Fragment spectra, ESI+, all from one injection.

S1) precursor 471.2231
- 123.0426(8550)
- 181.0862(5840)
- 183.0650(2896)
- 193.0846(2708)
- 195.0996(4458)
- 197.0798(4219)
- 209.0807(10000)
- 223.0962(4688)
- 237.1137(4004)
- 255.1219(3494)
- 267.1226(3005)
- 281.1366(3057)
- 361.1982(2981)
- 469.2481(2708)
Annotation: Ranked ion formulas (unconfirmed): C23H35O10+ (92% of fragment height). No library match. tR 9.7 min.

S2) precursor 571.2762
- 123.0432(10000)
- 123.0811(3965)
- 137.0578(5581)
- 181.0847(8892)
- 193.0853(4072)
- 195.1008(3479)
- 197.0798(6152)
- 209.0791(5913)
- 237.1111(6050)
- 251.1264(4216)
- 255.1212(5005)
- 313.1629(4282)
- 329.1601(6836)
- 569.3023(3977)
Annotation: Ranked ion formulas (unconfirmed): C28H43O12+ (95% of fragment height). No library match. tR 9.8 min.

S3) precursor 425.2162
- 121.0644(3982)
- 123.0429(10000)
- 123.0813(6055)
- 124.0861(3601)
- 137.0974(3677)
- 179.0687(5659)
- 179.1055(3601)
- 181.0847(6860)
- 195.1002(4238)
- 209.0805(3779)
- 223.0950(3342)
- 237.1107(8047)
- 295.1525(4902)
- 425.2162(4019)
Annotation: Likely formula C20H34O8 ([M+Na]+, ion C20H34NaO8+). A better scan would help confirm this. Estimated probability 0.74. tR 10.4 min.
Annotated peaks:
- 137.0974: C9H13O+
- 425.2162: precursor

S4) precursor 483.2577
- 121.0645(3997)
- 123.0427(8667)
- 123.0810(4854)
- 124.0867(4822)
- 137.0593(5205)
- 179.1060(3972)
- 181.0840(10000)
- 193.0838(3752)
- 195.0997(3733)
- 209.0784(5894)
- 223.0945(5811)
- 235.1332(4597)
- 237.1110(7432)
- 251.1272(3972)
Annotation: Ranked ion formulas (unconfirmed): C25H39O9+ (96% of fragment height). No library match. tR 10.2 min.

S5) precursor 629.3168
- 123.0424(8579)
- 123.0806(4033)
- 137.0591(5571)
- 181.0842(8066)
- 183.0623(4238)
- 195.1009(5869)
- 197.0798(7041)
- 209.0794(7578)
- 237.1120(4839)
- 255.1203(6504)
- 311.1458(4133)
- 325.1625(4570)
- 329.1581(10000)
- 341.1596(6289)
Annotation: Ranked ion formulas (unconfirmed): C31H49O13+ (91% of fragment height). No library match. tR 9.6 min.

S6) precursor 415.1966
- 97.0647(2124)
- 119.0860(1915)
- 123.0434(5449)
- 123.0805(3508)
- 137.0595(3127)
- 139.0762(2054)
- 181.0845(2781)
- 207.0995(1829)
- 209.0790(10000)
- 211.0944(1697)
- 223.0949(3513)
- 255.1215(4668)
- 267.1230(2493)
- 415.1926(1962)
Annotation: Ranked ion formulas (unconfirmed): C20H31O9+ (100% of fragment height). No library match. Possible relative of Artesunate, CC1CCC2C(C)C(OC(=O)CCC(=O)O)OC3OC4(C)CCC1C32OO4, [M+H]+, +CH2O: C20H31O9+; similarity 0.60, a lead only. tR 10.0 min.

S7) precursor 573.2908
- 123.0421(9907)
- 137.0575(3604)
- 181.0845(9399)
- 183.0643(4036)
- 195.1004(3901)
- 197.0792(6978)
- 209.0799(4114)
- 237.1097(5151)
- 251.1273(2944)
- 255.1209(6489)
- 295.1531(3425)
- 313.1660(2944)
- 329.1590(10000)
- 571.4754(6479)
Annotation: Ranked ion formulas (unconfirmed): C28H45O12+ (86% of fragment height). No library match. tR 9.9 min.

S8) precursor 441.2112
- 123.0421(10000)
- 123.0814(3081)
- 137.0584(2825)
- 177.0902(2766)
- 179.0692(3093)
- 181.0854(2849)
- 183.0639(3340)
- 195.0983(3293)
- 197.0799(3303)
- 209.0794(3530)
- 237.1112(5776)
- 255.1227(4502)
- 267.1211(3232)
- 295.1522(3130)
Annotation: Best ion formula, uncertain: C20H34NaO9+. A better scan would help confirm this. Estimated probability 0.75. tR 10.1 min.

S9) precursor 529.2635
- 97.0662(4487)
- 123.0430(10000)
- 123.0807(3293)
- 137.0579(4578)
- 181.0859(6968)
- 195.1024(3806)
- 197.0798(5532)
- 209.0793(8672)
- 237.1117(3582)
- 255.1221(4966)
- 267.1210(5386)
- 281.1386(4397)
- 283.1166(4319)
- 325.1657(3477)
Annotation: Ranked ion formulas (unconfirmed): C26H41O11+ (96% of fragment height). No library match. tR 9.9 min.

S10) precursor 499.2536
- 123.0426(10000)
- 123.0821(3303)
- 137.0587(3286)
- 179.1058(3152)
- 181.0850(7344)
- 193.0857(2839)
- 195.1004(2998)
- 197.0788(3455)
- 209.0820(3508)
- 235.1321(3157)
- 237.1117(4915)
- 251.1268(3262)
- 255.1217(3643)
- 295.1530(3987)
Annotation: Ranked ion formulas (unconfirmed): C25H39O10+ (100% of fragment height). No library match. tR 10.1 min.

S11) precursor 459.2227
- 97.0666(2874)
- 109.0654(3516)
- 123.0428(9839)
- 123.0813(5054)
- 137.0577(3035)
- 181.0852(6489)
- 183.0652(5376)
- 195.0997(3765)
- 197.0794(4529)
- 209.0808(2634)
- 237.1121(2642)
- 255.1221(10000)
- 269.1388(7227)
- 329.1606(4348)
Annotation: Best ion formula, uncertain: C20H36NaO10+. Another ion of the same compound would help confirm this. Estimated probability 0.80. tR 10.1 min.
Annotated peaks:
- 97.0666: C6H9O+
- 109.0654: C7H9O+

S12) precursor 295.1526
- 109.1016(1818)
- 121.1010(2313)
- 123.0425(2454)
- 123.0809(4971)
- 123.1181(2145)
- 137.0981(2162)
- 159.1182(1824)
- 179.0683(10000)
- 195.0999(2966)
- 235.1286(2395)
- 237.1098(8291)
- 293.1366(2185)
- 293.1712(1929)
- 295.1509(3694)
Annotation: Ranked ion formulas (unconfirmed): C16H23O5+ (78% of fragment height); C14H22F3O3+ (92% of fragment height). The first would be C16H22O5 as [M+H]+. If C16H23O5+: fragments: 159.1182 C12H15+, 123.1181 C9H15+, 121.1010 C9H13+, 109.1016 C8H13+. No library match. tR 10.3 min.

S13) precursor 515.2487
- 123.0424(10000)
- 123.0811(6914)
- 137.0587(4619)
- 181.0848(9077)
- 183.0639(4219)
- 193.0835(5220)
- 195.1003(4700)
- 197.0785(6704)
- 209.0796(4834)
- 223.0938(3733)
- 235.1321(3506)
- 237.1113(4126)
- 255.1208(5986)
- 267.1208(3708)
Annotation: Ranked ion formulas (unconfirmed): C25H39O11+ (96% of fragment height). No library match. tR 10.4 min.

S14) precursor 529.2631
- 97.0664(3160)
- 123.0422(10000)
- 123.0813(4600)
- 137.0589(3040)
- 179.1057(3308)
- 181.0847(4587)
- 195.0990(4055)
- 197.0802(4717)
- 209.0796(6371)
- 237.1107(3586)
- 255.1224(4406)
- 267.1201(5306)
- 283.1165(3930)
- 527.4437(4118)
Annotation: Fragments with one fitting formula: 97.0664 C6H9O+. Ranked ion formulas (unconfirmed): C26H41O11+ (86% of fragment height). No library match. tR 10.3 min.

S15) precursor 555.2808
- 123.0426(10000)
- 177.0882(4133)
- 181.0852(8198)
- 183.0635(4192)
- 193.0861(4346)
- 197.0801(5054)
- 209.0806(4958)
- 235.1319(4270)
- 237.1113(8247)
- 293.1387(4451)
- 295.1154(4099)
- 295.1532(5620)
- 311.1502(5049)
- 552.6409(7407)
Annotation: Ranked ion formulas (unconfirmed): C28H43O11+ (89% of fragment height). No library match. tR 10.1 min.

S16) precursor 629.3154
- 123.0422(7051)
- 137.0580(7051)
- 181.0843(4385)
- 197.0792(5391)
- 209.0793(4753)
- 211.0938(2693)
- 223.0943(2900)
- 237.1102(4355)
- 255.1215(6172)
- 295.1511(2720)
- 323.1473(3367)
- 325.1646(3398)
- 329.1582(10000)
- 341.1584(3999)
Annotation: Ranked ion formulas (unconfirmed): C31H49O13+ (96% of fragment height). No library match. tR 10.2 min.

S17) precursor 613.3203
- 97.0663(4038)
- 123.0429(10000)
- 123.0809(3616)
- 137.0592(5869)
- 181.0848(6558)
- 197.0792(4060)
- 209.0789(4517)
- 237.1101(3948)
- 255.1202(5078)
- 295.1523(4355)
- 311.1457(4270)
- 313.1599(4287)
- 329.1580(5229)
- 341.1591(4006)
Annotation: Fragments with one fitting formula: 97.0663 C6H9O+. Ranked ion formulas (unconfirmed): C31H49O12+ (96% of fragment height). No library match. tR 10.5 min.

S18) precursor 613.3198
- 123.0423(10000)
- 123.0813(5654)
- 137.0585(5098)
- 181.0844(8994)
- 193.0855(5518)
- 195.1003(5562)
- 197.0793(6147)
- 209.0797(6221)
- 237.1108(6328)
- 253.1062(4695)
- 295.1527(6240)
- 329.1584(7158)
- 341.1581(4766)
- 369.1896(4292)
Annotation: Ranked ion formulas (unconfirmed): C31H49O12+ (96% of fragment height). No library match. tR 9.9 min.

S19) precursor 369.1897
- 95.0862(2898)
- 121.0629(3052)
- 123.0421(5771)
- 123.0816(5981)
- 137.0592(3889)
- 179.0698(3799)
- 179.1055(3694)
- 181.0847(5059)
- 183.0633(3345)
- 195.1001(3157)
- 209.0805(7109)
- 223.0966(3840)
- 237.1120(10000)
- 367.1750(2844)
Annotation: Best ion formula, uncertain: C17H30NaO7+. A better scan would help confirm this. Estimated probability 0.71. tR 10.0 min.
Annotated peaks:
- 95.0862: C7H11+

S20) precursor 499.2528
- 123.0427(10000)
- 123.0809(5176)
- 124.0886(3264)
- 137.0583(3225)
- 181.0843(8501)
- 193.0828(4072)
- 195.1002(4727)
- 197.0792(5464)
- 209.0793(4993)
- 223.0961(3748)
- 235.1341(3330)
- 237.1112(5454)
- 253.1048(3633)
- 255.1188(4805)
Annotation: Ranked ion formulas (unconfirmed): C25H39O10+ (95% of fragment height); C23H40NaO10+ (100% of fragment height). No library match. tR 10.5 min.

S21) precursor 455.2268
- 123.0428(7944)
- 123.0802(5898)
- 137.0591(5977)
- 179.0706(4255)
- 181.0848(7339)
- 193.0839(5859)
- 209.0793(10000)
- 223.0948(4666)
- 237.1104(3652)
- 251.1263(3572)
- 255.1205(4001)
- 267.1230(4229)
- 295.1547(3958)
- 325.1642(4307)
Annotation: Likely formula C21H36O9 ([M+Na]+, ion C21H36NaO9+). Estimated probability 0.80. tR 10.1 min.

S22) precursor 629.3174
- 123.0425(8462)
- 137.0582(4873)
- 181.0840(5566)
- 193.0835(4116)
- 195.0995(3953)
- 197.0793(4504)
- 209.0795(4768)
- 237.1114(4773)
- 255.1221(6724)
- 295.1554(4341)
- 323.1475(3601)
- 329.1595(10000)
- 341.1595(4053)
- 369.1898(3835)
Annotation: Ranked ion formulas (unconfirmed): C31H49O13+ (100% of fragment height). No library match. tR 10.1 min.

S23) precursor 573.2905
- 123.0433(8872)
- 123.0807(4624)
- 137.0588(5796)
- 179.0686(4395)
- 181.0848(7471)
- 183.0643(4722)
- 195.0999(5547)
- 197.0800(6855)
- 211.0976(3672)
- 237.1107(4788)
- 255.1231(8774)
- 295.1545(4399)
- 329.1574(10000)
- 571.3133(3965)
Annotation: Ranked ion formulas (unconfirmed): C28H45O12+ (96% of fragment height). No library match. tR 10.4 min.

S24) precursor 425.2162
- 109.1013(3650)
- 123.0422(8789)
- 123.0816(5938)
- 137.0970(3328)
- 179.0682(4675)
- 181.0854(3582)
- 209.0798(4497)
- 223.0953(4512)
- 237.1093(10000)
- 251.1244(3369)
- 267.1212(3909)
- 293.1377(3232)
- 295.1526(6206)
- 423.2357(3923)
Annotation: Likely formula C20H34O8 ([M+Na]+, ion C20H34NaO8+). Estimated probability 0.86. tR 9.9 min.
Annotated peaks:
- 109.1013: C8H13+
- 137.0970: C9H13O+
- 251.1244: C12H20NaO4+
- 293.1377: C14H22NaO5+

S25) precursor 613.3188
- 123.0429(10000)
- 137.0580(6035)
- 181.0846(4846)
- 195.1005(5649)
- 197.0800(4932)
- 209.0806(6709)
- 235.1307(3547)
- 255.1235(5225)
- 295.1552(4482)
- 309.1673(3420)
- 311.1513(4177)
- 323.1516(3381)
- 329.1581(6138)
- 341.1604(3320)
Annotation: Ranked ion formulas (unconfirmed): C31H49O12+ (100% of fragment height). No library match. tR 9.9 min.

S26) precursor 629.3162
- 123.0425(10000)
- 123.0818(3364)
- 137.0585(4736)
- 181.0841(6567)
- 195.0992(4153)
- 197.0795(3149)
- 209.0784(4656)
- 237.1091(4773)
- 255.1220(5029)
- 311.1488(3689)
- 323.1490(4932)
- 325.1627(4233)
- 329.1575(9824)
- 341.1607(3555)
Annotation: Ranked ion formulas (unconfirmed): C31H49O13+ (100% of fragment height). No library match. tR 10.3 min.

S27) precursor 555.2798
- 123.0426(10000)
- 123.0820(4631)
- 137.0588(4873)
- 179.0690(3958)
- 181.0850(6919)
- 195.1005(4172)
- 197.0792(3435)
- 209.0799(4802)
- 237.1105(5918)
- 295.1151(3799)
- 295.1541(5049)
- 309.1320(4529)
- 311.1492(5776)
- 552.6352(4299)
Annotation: Ranked ion formulas (unconfirmed): C28H43O11+ (95% of fragment height). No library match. tR 9.5 min.

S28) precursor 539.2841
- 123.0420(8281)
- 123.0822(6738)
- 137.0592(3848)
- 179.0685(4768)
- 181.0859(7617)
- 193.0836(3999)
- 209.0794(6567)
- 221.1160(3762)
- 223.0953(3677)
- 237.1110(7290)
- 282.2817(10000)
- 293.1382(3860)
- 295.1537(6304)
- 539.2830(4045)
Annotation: No formula scored well. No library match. tR 10.0 min.

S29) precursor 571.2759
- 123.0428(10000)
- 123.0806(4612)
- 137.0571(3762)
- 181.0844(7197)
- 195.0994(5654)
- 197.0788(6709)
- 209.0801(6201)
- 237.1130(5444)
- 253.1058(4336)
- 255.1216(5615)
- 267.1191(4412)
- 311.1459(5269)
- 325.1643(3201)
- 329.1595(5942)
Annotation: No formula scored well. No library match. tR 9.7 min.

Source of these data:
Source: Homo sapiens
Instrument: maXis
Preparation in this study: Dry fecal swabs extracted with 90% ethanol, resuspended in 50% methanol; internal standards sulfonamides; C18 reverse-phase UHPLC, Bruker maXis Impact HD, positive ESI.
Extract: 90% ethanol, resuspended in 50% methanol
Material: feces (swab extract)
Method: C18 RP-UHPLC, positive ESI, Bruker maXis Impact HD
Project: feeding study
